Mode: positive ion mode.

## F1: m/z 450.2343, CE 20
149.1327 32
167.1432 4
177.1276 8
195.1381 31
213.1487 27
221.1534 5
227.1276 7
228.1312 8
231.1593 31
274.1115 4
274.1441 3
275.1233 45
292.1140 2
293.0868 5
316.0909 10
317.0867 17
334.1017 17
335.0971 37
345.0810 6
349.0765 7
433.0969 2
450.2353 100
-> Ion C20H37N2O7S+, likely [M+H]+ of C20H36N2O7S; structure open. What was isolated is the M+1 isotope of that ion.

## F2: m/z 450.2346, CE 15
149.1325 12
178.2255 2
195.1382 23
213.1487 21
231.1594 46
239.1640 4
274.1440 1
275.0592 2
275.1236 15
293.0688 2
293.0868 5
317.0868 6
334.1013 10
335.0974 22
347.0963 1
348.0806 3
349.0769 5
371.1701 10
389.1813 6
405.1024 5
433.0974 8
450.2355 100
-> Ion C20H37N2O7S+, likely [M+H]+ of C20H36N2O7S; structure open. What was isolated is the M+1 isotope of that ion.

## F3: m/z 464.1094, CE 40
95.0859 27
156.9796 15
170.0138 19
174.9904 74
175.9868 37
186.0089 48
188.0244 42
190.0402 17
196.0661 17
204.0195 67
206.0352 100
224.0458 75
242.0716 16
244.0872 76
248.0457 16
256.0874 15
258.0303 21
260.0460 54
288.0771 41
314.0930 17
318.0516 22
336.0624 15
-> Neutral losses: C6H10O4 to 318.0516, C6H8O6 to 288.0771. Low-mass fragments fit 95.0859 C7H11+.

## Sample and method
Species named by the depositors: Homo sapiens
Title: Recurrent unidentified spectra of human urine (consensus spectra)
